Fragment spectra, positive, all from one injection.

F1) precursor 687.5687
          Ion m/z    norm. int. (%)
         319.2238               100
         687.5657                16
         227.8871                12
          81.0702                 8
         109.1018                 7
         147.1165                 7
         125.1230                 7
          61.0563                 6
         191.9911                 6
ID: Ion formula probably C45H76NaO3+. A better scan would help confirm this. Observed at 25.1 min.

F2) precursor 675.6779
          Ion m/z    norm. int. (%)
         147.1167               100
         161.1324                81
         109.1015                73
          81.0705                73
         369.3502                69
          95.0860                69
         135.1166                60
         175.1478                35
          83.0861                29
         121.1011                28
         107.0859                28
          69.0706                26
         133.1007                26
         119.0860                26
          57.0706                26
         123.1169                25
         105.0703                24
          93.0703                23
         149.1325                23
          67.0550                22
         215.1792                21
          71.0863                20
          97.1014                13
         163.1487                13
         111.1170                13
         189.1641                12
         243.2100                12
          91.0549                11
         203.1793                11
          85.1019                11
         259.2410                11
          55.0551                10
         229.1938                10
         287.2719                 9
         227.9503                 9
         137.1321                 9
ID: Fragments with one fitting formula: 163.1487 C12H19+, 123.1169 C9H15+, 119.0860 C9H11+, 111.1170 C8H15+, 109.1015 C8H13+, 107.0859 C8H11+, 105.0703 C8H9+, 97.1014 C7H13+, 95.0860 C7H11+, 93.0703 C7H9+, 91.0549 C7H7+, 85.1019 C6H13+, 83.0861 C6H11+, 81.0705 C6H9+, 71.0863 C5H11+, 69.0706 C5H9+. Observed at 25.5 min.

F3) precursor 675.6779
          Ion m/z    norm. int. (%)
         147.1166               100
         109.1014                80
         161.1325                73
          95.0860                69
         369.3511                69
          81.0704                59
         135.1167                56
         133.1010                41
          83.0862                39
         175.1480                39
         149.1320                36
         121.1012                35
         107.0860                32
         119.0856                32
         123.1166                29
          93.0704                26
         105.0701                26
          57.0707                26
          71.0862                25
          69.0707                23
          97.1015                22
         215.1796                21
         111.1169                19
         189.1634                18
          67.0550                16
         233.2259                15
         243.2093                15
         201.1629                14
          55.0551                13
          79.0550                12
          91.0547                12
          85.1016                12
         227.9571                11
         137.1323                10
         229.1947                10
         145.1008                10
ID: Fragments with one fitting formula: 119.0856 C9H11+, 111.1169 C8H15+, 109.1014 C8H13+, 107.0860 C8H11+, 105.0701 C8H9+, 97.1015 C7H13+, 95.0860 C7H11+, 93.0704 C7H9+, 91.0547 C7H7+, 85.1016 C6H13+, 83.0862 C6H11+, 81.0704 C6H9+, 79.0550 C6H7+, 71.0862 C5H11+. Observed at 25.6 min.

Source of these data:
Sample origin: Homo sapiens
MS platform: Q Exactive Plus
Extract: MTBE/methanol
Material: blood plasma
Project: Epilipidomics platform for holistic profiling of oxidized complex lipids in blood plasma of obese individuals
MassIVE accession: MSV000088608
